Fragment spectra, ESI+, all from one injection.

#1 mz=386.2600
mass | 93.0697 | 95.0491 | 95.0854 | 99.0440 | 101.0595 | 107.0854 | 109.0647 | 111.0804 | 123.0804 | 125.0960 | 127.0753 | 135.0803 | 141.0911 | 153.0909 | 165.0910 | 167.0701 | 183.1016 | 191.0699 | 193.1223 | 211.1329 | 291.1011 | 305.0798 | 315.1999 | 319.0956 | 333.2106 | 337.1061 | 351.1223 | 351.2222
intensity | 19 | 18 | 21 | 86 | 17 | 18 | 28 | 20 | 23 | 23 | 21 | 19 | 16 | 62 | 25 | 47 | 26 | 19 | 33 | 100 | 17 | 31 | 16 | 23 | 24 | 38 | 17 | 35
Mass differences fit H2O + NH3 to 351.2222. Fragments with one fitting formula: 107.0854 C8H11+, 95.0854 C7H11+, 93.0697 C7H9+. It comes off at 3.2 min.

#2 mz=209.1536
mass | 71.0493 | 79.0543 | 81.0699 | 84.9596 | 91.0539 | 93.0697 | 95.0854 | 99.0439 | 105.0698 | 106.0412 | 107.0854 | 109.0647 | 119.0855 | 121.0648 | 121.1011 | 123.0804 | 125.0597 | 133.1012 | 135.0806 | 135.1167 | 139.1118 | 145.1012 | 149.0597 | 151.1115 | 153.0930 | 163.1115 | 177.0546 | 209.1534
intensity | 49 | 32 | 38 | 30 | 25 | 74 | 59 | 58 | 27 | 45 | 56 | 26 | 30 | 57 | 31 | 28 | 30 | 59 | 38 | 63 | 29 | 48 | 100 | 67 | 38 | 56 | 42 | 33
Ion C13H21O2+, likely [M+H]+ of C13H20O2; structure open. It comes off at 3.2 min.
Annotated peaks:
  m/z 71.0493 C4H7O+
  m/z 79.0543 C6H7+
  m/z 81.0699 C6H9+
  m/z 91.0539 C7H7+
  m/z 93.0697 C7H9+
  m/z 95.0854 C7H11+
  m/z 99.0439 C5H7O2+
  m/z 105.0698 C8H9+
  m/z 106.0412 C7H6O+•
  m/z 107.0854 C8H11+
  m/z 109.0647 C7H9O+
  m/z 119.0855 C9H11+ (C4H10O2 lost)
  m/z 121.0648 C8H9O+ (C5H12O lost)
  m/z 121.1011 C9H13+ (C4H8O2 lost)
  m/z 125.0597 C7H9O2+ (C6H12 lost)
  m/z 133.1012 C10H13+ (C3H8O2 lost)
  m/z 135.0806 C9H11O+ (C4H10O lost)
  m/z 135.1167 C10H15+ (C3H6O2 lost)
  m/z 139.1118 C9H15O+ (C4H6O lost)
  m/z 145.1012 C11H13+ (C2H8O2 lost)
  m/z 151.1115 C10H15O+ (C3H6O lost)
  m/z 163.1115 C11H15O+ (C2H6O lost)
  m/z 209.1534 C13H21O2+ precursor
Candidates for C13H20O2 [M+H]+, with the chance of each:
  CC(=O)C=CC12OC1(C)CCCC2(C)C 16%
  ethyl 2-(3,3-dimethyl-2-bicyclo[2.2.1]heptanylidene)acetate, CCOC(=O)C=C1C2CCC(C2)C1(C)C 4%
  not listed 80%

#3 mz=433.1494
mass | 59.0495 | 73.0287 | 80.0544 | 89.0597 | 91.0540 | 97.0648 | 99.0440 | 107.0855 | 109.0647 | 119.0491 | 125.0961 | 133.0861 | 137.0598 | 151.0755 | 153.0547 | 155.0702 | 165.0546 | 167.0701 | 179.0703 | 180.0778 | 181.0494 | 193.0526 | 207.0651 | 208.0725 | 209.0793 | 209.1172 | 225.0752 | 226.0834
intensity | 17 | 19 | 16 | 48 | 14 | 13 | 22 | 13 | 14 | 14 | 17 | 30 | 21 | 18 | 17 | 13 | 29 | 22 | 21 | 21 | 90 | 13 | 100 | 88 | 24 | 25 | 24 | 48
Ion C22H25O9+, likely [M+H]+ of C22H24O9; structure open. It comes off at 3.3 min.
Annotated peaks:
  m/z 59.0495 C3H7O+
  m/z 73.0287 C3H5O2+
  m/z 89.0597 C4H9O2+
  m/z 91.0540 C7H7+
  m/z 97.0648 C6H9O+
  m/z 99.0440 C5H7O2+
  m/z 107.0855 C8H11+
  m/z 109.0647 C7H9O+
  m/z 119.0491 C8H7O+
  m/z 133.0861 C6H13O3+
  m/z 137.0598 C8H9O2+
  m/z 151.0755 C9H11O2+
  m/z 153.0547 C8H9O3+
  m/z 155.0702 C8H11O3+
  m/z 165.0546 C9H9O3+
  m/z 167.0701 C9H11O3+
  m/z 179.0703 C10H11O3+
  m/z 180.0778 C10H12O3+•
  m/z 181.0494 C9H9O4+
  m/z 207.0651 C11H11O4+
  m/z 208.0725 C11H12O4+•
  m/z 209.0793 C11H13O4+
  m/z 209.1172 C12H17O3+
  m/z 225.0752 C11H13O5+
  m/z 226.0834 C11H14O5+•
Candidates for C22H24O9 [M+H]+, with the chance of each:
  COc1cc(C(C)=O)ccc1OC(CO)C(=O)c1cc(OC)c(OC(C)=O)c(OC)c1 12%
  COc1cc(C(=O)C(CO)Oc2c(OC)cc(C=CC=O)cc2OC)cc(OC)c1O (in silico) 11%
  not listed 77%

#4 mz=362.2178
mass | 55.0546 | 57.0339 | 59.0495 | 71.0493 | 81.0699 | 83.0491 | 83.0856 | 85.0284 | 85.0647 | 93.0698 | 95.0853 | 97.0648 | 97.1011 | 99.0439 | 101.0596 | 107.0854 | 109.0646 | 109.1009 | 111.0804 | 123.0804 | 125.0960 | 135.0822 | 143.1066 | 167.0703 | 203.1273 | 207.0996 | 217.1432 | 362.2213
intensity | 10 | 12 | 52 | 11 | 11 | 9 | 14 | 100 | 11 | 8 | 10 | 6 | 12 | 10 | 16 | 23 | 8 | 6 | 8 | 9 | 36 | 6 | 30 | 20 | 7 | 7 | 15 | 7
Candidate ion formulas, none certain: C17H32NO7+, score 0.70. Assuming C17H32NO7+: main product ions: 217.1432 C11H21O4+, 203.1273 C10H19O4+, 167.0703 C9H11O3+, 143.1066 C8H15O2+, 111.0804 C7H11O+, 109.1009 C8H13+, 109.0646 C7H9O+, 107.0854 C8H11+, 101.0596 C5H9O2+, 99.0439 C5H7O2+, 97.1011 C7H13+, 97.0648 C6H9O+, 95.0853 C7H11+, 93.0698 C7H9+, 85.0647 C5H9O+, 85.0284 C4H5O2+, 83.0856 C6H11+, 83.0491 C5H7O+, 81.0699 C6H9+, 71.0493 C4H7O+, 59.0495 C3H7O+, 57.0339 C3H5O+, 55.0546 C4H7+. It comes off at 3.3 min.

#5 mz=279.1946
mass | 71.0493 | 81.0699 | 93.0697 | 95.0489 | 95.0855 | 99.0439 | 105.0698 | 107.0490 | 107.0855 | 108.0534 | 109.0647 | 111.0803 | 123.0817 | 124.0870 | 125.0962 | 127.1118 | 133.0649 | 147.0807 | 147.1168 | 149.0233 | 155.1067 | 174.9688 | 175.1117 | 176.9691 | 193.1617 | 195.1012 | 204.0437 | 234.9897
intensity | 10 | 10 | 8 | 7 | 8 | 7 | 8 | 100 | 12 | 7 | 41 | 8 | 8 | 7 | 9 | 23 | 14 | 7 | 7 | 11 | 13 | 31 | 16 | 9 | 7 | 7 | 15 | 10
Tentative composition C17H27O3+. It comes off at 3.3 min.
Annotated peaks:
  m/z 71.0493 C4H7O+
  m/z 81.0699 C6H9+
  m/z 93.0697 C7H9+
  m/z 95.0489 C6H7O+
  m/z 95.0855 C7H11+
  m/z 99.0439 C5H7O2+
  m/z 105.0698 C8H9+
  m/z 107.0490 C7H7O+
  m/z 107.0855 C8H11+
  m/z 109.0647 C7H9O+
  m/z 111.0803 C7H11O+
  m/z 127.1118 C8H15O+
  m/z 133.0649 C9H9O+
  m/z 147.0807 C10H11O+
  m/z 147.1168 C11H15+
  m/z 155.1067 C9H15O2+
  m/z 175.1117 C12H15O+
  m/z 195.1012 C11H15O3+ (C6H12 lost)
Candidates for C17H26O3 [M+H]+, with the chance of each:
  11-(4-hydroxyphenyl)undecanoic acid, O=C(O)CCCCCCCCCCc1ccc(O)cc1 21%
  CCC=CC=CC1(C)OC(OC)=C(CCCCC)C1=O 4%
  not listed 75%

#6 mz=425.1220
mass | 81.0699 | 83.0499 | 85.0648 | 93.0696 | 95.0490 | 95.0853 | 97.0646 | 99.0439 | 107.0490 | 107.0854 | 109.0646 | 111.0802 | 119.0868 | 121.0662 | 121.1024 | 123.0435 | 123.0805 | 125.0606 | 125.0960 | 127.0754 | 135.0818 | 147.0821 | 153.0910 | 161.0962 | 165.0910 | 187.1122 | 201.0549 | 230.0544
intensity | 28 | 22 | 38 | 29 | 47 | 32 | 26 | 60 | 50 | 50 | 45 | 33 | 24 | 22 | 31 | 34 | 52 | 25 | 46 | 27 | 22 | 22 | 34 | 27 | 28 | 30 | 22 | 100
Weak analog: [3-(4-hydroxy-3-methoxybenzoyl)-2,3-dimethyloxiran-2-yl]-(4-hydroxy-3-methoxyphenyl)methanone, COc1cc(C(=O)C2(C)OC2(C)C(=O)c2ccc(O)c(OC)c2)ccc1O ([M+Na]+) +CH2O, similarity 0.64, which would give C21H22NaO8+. Fragments with one fitting formula: 125.0606 C7H9O2+, 107.0854 C8H11+, 95.0853 C7H11+, 93.0696 C7H9+, 83.0499 C5H7O+, 81.0699 C6H9+. It comes off at 3.3 min.

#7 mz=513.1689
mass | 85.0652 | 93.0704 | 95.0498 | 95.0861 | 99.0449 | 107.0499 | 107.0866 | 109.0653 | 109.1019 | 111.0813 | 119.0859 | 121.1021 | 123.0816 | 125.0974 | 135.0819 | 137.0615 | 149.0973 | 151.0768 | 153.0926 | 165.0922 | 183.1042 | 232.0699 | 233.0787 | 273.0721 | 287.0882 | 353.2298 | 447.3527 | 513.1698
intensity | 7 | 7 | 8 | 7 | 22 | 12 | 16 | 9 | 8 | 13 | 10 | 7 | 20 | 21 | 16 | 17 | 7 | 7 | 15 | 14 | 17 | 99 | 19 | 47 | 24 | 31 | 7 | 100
Reads as metal adduct ion. It comes off at 3.3 min.

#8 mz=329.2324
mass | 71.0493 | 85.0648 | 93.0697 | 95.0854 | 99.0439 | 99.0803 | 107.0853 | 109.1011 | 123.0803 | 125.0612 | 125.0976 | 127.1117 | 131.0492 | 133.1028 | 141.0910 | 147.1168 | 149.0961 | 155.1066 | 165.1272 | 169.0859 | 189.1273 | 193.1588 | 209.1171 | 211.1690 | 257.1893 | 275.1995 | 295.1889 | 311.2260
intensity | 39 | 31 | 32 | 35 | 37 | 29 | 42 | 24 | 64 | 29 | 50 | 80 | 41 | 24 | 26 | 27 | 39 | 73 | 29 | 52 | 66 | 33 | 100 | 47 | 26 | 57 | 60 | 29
Ion C18H33O5+, likely [M+H]+ of C18H32O5; structure open. It comes off at 3.3 min.
Annotated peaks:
  m/z 71.0493 C4H7O+
  m/z 85.0648 C5H9O+
  m/z 93.0697 C7H9+
  m/z 95.0854 C7H11+
  m/z 99.0439 C5H7O2+
  m/z 99.0803 C6H11O+
  m/z 107.0853 C8H11+
  m/z 109.1011 C8H13+
  m/z 127.1117 C8H15O+
  m/z 131.0492 C9H7O+
  m/z 141.0910 C8H13O2+
  m/z 147.1168 C11H15+
  m/z 149.0961 C10H13O+
  m/z 155.1066 C9H15O2+
  m/z 165.1272 C11H17O+
  m/z 169.0859 C9H13O3+
  m/z 193.1588 C13H21O+
  m/z 211.1690 C13H23O2+
  m/z 257.1893 C18H25O+ (H8O4 lost)
  m/z 275.1995 C18H27O2+ (3 H2O lost)
  m/z 295.1889 C17H27O4+ (CH6O lost)

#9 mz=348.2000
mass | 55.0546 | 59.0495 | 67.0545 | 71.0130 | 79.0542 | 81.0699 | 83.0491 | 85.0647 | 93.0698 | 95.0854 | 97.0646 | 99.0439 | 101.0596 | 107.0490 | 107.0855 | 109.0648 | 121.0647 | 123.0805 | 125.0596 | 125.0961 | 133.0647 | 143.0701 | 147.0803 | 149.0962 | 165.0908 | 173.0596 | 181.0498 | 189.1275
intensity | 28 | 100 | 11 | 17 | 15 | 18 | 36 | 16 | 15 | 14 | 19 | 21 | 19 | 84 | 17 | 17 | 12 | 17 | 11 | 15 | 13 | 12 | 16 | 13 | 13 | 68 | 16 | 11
Tentative composition C16H30NO7+. It comes off at 3.3 min.
Annotated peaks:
  m/z 55.0546 C4H7+
  m/z 59.0495 C3H7O+
  m/z 67.0545 C5H7+
  m/z 71.0130 C3H3O2+
  m/z 79.0542 C6H7+
  m/z 81.0699 C6H9+
  m/z 83.0491 C5H7O+
  m/z 85.0647 C5H9O+
  m/z 93.0698 C7H9+
  m/z 95.0854 C7H11+
  m/z 97.0646 C6H9O+
  m/z 99.0439 C5H7O2+
  m/z 101.0596 C5H9O2+
  m/z 107.0490 C7H7O+
  m/z 107.0855 C8H11+
  m/z 109.0648 C7H9O+
  m/z 121.0647 C8H9O+
  m/z 125.0596 C7H9O2+
  m/z 133.0647 C9H9O+
  m/z 143.0701 C7H11O3+
  m/z 147.0803 C10H11O+
  m/z 149.0962 C10H13O+
  m/z 165.0908 C10H13O2+
  m/z 173.0596 C11H9O2+
  m/z 181.0498 C9H9O4+
  m/z 189.1275 C13H17O+

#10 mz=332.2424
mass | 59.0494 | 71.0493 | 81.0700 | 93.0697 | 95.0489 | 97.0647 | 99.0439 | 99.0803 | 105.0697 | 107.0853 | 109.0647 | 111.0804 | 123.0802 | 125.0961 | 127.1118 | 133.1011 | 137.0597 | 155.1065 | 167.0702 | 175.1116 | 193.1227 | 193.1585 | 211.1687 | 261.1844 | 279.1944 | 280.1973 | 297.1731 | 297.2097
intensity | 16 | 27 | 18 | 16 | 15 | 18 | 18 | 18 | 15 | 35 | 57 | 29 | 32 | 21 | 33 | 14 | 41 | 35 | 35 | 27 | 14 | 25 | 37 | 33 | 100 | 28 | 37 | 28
Ion C17H34NO5+, likely [M+NH4]+ of C17H30O5; structure open. It comes off at 3.3 min.
Annotated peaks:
  m/z 59.0494 C3H7O+
  m/z 71.0493 C4H7O+
  m/z 81.0700 C6H9+
  m/z 93.0697 C7H9+
  m/z 95.0489 C6H7O+
  m/z 97.0647 C6H9O+
  m/z 99.0439 C5H7O2+
  m/z 99.0803 C6H11O+
  m/z 105.0697 C8H9+
  m/z 107.0853 C8H11+
  m/z 109.0647 C7H9O+
  m/z 111.0804 C7H11O+
  m/z 127.1118 C8H15O+
  m/z 133.1011 C10H13+
  m/z 137.0597 C8H9O2+
  m/z 155.1065 C9H15O2+
  m/z 167.0702 C9H11O3+
  m/z 175.1116 C12H15O+
  m/z 211.1687 C13H23O2+
  m/z 261.1844 C17H25O2+ (H9NO3 lost)
  m/z 279.1944 C17H27O3+ (2 H2O + NH3 lost)

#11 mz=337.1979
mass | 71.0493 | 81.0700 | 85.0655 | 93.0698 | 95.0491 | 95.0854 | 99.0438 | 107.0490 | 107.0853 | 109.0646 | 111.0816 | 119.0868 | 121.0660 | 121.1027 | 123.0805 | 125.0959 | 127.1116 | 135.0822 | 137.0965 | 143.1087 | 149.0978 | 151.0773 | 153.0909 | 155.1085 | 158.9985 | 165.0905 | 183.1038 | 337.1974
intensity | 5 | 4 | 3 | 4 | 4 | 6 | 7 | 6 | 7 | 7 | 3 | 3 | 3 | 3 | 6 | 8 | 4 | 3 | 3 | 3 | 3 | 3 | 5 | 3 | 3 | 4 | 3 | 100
Ion C17H30NaO5+, likely [M+Na]+ of C17H30O5; structure open. Another ion of the same compound would help confirm this. It comes off at 3.3 min.
Annotated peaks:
  m/z 71.0493 C4H7O+
  m/z 81.0700 C6H9+
  m/z 85.0655 C5H9O+
  m/z 93.0698 C7H9+
  m/z 95.0491 C6H7O+
  m/z 95.0854 C7H11+
  m/z 99.0438 C5H7O2+
  m/z 107.0490 C7H7O+
  m/z 107.0853 C8H11+
  m/z 109.0646 C7H9O+
  m/z 127.1116 C8H15O+
  m/z 137.0965 C9H13O+
  m/z 153.0909 C9H13O2+
  m/z 165.0905 C10H13O2+
  m/z 337.1974 C17H30NaO5+ precursor

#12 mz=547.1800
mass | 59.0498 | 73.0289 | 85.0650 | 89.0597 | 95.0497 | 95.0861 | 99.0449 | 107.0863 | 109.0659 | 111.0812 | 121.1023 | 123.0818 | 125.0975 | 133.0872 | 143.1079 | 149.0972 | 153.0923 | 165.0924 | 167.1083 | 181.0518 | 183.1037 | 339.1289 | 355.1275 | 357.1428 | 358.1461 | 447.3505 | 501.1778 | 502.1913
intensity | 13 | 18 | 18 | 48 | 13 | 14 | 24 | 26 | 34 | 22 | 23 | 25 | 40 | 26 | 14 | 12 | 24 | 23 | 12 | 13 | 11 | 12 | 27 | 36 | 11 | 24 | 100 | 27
Fragments with one fitting formula: 111.0812 C7H11O+, 107.0863 C8H11+, 99.0449 C5H7O2+, 95.0861 C7H11+, 95.0497 C6H7O+, 89.0597 C4H9O2+, 73.0289 C3H5O2+, 59.0498 C3H7O+. Possible markers: 89.0597 (polyethylene glycol unit). It comes off at 3.3 min.

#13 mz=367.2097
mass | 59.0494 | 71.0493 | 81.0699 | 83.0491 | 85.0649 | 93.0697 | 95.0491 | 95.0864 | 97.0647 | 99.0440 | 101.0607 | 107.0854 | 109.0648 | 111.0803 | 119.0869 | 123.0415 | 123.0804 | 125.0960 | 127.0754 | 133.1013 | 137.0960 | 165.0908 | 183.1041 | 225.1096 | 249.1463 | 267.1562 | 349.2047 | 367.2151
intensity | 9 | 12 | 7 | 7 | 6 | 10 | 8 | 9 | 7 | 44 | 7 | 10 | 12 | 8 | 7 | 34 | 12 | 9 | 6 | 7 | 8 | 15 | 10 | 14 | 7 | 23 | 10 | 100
Fragments with one fitting formula: 133.1013 C10H13+, 107.0854 C8H11+, 101.0607 C5H9O2+, 95.0864 C7H11+, 93.0697 C7H9+, 81.0699 C6H9+, 59.0494 C3H7O+. It comes off at 3.3 min.

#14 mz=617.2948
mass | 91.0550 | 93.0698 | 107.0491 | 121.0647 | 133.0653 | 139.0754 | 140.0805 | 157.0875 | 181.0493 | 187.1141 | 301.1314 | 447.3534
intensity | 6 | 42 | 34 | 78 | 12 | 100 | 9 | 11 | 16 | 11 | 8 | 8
Tentative composition C33H45O11+. It comes off at 3.3 min.
Annotated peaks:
  m/z 91.0550 C7H7+
  m/z 93.0698 C7H9+
  m/z 107.0491 C7H7O+
  m/z 121.0647 C8H9O+
  m/z 133.0653 C9H9O+
  m/z 139.0754 C8H11O2+
  m/z 181.0493 C9H9O4+

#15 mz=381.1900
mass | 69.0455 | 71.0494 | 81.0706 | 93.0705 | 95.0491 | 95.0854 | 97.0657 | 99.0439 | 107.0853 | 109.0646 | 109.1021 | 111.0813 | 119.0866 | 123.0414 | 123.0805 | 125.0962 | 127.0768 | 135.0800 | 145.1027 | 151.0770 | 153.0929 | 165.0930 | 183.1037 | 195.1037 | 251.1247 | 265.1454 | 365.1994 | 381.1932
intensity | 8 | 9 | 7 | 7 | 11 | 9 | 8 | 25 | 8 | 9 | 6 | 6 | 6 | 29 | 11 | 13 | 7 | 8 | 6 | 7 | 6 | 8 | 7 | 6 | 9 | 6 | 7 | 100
Fragments with one fitting formula: 111.0813 C7H11O+, 109.1021 C8H13+, 107.0853 C8H11+, 97.0657 C6H9O+, 95.0854 C7H11+, 93.0705 C7H9+, 81.0706 C6H9+, 69.0455 C3H5N2+. It comes off at 3.3 min.

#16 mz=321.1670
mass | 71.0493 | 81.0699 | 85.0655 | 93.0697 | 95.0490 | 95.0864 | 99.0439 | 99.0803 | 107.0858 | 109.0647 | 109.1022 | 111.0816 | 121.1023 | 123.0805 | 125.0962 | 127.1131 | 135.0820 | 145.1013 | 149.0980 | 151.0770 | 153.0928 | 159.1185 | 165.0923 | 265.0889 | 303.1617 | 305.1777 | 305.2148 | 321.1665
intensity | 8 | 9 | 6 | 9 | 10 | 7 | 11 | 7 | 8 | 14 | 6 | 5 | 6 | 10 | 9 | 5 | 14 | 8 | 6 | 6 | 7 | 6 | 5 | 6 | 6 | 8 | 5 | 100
Tentative composition C16H26NaO5+. A better scan would help confirm this. It comes off at 3.3 min.

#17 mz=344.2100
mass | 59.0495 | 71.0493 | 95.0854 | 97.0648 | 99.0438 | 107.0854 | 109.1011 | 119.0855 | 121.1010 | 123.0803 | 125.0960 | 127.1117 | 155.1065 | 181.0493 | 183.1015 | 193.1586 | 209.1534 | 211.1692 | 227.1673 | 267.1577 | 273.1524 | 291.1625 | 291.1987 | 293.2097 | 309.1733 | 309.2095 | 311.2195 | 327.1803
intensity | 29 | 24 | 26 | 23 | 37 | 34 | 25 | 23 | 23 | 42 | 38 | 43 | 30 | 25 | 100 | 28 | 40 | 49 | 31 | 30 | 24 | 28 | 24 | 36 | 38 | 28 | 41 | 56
Mass differences fit H2O + NH3 to 309.1733. Fragments with one fitting formula: 121.1010 C9H13+, 119.0855 C9H11+, 109.1011 C8H13+, 107.0854 C8H11+, 95.0854 C7H11+, 59.0495 C3H7O+. It comes off at 3.3 min.

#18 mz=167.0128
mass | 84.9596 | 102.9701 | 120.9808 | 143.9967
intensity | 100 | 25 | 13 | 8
Reads as inorganic or metal-containing ion. It comes off at 3.3 min.

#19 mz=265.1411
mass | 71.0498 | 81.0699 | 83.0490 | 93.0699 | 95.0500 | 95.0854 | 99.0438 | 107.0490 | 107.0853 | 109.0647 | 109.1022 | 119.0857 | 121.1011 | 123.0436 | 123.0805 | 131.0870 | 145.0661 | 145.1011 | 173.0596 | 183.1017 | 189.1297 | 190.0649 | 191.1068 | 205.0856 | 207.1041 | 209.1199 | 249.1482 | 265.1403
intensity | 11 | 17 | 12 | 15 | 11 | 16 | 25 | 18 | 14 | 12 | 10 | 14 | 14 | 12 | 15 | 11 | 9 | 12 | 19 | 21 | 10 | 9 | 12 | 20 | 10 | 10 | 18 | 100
Tentative composition C13H22NaO4+. Another ion of the same compound would help confirm this. It comes off at 3.3 min.
Annotated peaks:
  m/z 71.0498 C4H7O+
  m/z 81.0699 C6H9+
  m/z 83.0490 C5H7O+
  m/z 93.0699 C7H9+
  m/z 95.0500 C6H7O+
  m/z 95.0854 C7H11+
  m/z 99.0438 C5H7O2+
  m/z 107.0490 C7H7O+
  m/z 107.0853 C8H11+
  m/z 109.0647 C7H9O+
  m/z 109.1022 C8H13+
  m/z 119.0857 C9H11+
  m/z 121.1011 C9H13+
  m/z 123.0436 C7H7O2+
  m/z 145.1011 C11H13+
  m/z 183.1017 C10H15O3+ (C3H7NaO lost)
  m/z 191.1068 C12H15O2+ (CH7NaO2 lost)
  m/z 265.1403 C13H22NaO4+ precursor

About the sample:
Species: Homo sapiens
Instrument: Q Exactive
Preparation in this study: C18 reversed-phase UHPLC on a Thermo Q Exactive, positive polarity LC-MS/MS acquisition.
Sample metadata: method: C18 RP-UHPLC, positive mode, Q Exactive; material: feces
Study: ONR HumanStudy
